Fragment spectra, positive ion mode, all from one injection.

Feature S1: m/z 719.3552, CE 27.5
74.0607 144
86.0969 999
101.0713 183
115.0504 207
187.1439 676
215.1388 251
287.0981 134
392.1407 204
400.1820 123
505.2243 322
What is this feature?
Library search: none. No formula scored well. Small ions: 115.0504 C4H7N2O2+, 101.0713 C4H9N2O+, 86.0969 C5H12N+, 74.0607 C3H8NO+. Possible markers: 86.0969 (leucine or isoleucine immonium).

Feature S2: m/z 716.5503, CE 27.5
57.0707 999 C4H9+
59.0499 289 C3H7O+
71.0862 719 C5H11+
85.1017 607 C6H13+
89.0602 437 C4H9O2+
99.1172 113 C7H15+
117.0910 122 C6H13O2+
133.0857 281 C6H13O3+
213.2211 158 C14H29O+
271.2629 142 C17H35O2+
Best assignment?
C36H78NO12+; most likely C36H74O12 as [M+NH4]+. No structure assigned. Likely class: Organooxygen compounds. Estimated probability 0.83.
Ranked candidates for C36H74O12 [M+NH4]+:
  16% CCCCCCCCCCOCC(C)OCC(C)OCC(C)OCC(C)OCCOCCOCCOCCOCCOCCOCCO (in silico)
  84% not listed

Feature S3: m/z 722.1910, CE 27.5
70.0658 49
91.0546 80 C7H7+
107.0493 69 C7H7O+
119.0492 206 C8H7O+
147.0438 999 C9H7O2+
165.0548 44 C9H9O3+
219.0800 54 C16H11O+
237.0907 138 C16H13O2+
265.0856 35
283.0959 52 C17H15O4+
Which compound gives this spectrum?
C32H36NO18+; most likely C32H32O18 as [M+NH4]+. No structure assigned. Estimated probability 0.86.

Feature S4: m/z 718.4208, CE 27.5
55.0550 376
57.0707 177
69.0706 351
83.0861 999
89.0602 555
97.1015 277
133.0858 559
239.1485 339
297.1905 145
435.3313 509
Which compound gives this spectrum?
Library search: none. Ranked ion formulas (unconfirmed): C32H64NO16+ (score 0.46, explains 82%). Small ions: 133.0858 C6H13O3+, 97.1015 C7H13+, 89.0602 C4H9O2+, 83.0861 C6H11+. Possible markers: 133.0858 (polyethylene glycol unit), 89.0602 (polyethylene glycol unit).

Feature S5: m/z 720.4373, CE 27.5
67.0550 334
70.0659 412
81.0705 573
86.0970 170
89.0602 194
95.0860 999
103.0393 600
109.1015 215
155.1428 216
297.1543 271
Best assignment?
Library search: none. Ranked ion formulas (unconfirmed): C32H66NO16+ (score 0.34, explains 80%). Small ions: 155.1428 C10H19O+, 109.1015 C8H13+, 103.0393 C4H7O3+, 95.0860 C7H11+, 89.0602 C4H9O2+, 86.0970 C5H12N+, 81.0705 C6H9+. Possible markers: 89.0602 (polyethylene glycol unit), 86.0970 (leucine or isoleucine immonium).

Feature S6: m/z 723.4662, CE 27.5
67.0549 762 C5H7+
79.0548 408 C6H7+
81.0704 999 C6H9+
83.0497 276 C5H7O+
91.0546 361 C7H7+
93.0702 414 C7H9+
95.0859 312 C7H11+
105.0700 265 C8H9+
503.3712 418
561.4135 309
Which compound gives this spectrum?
Best ion formula, uncertain: C40H67O11+. Estimated probability 0.56.

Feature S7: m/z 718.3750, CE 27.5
70.0658 999 C4H8N+
72.0815 142 C4H10N+
86.0969 134 C5H12N+
120.0809 222 C8H10N+
147.0439 119 C9H7O2+
147.0762 115 C5H11N2O3+
183.1490 201 C10H19N2O+
211.1439 100 C11H19N2O2+
294.1447 147 C14H20N3O4+
504.2810 217
What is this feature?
Best ion formula, uncertain: C34H52N7O10+. Estimated probability 0.54.

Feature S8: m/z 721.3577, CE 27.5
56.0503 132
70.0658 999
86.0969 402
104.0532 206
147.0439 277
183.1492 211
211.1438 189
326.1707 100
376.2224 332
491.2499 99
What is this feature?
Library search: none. No formula scored well. Small ions: 86.0969 C5H12N+. Possible markers: 86.0969 (leucine or isoleucine immonium).

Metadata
Study organism: Polygonatum cyrtonema
Mass spectrometer: Q Exactive
Title: Reference metabolome of Polygonatum cyrtonema, several tissues, redundant spectra removed
